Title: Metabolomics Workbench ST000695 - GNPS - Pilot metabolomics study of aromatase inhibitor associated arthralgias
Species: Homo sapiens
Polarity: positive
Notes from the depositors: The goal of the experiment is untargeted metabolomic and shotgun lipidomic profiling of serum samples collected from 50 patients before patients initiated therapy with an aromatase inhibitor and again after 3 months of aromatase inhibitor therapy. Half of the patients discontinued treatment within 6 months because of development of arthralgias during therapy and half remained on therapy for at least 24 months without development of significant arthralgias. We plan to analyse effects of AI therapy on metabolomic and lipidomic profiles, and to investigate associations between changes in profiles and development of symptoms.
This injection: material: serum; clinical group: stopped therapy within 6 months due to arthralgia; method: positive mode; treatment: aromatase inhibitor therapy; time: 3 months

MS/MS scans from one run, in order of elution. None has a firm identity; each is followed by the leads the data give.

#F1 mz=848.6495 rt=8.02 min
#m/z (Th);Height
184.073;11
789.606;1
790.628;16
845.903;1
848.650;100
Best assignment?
Ion formula probably C50H91NO7P+. A better scan would help confirm this.

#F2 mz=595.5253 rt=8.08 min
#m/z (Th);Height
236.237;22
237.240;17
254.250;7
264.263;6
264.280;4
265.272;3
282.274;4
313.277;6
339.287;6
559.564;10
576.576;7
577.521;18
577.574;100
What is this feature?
Ion formula probably C37H71O5+. Much of the strong signal is not assigned to this ion.

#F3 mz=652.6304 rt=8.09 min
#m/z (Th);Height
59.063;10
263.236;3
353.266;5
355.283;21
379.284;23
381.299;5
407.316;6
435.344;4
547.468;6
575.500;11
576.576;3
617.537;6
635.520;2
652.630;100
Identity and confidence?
Reads as inorganic or metal-containing ion. A better scan would help confirm this. Confidence 0.76.

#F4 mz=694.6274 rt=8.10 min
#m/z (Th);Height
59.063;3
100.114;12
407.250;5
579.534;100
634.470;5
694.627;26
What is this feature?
Formula candidates: C43H84NO5+, score 0.15. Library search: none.

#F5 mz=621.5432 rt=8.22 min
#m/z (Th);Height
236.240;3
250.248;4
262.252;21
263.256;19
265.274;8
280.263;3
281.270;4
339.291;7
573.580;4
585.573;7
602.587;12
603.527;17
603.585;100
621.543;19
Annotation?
Ion formula probably C39H73O5+. Much of the strong signal is not assigned to this ion.

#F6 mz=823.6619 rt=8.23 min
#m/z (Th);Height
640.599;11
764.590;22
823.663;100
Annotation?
Likely the lipid SM 41:1;O2 (C46H93N2O6P, [M+Na]+). Confidence 0.87.
Peak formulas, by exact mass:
823.663 = precursor
764.590 = C43H84NNaO6P+
640.599 = C41H79NNaO2+

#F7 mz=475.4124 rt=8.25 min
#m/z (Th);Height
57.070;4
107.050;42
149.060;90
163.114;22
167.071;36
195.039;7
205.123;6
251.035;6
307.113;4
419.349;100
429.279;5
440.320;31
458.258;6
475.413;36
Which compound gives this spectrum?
C31H55O3+; most likely C31H54O3 as [M+H]+. No structure assigned. Likely class: Fatty Acyls. A better scan would help confirm this. Confidence 0.88.
Peak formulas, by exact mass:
475.413 = precursor
205.123 = C13H17O2+
167.071 = C9H11O3+
149.060 = C9H9O2+
107.050 = C7H7O+
Ranked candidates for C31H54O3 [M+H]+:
17% octadecyl 3-(3-tert-butyl-4-hydroxyphenyl)propanoate, CCCCCCCCCCCCCCCCCCOC(=O)CCc1ccc(O)c(C(C)(C)C)c1
4% tetradecyl 3-(3,5-ditert-butyl-4-hydroxyphenyl)propanoate, CCCCCCCCCCCCCCOC(=O)CCc1cc(C(C)(C)C)c(O)c(C(C)(C)C)c1
3% octadecyl 3-(3-butan-2-yl-4-hydroxyphenyl)propanoate, CCCCCCCCCCCCCCCCCCOC(=O)CCc1ccc(O)c(C(C)CC)c1
76% something else

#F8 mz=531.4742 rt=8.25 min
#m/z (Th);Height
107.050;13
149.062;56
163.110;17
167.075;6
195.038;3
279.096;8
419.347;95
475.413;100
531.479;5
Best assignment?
Ion formula C35H63O3+; adduct and structure open. Another ion of the same compound would help confirm this.
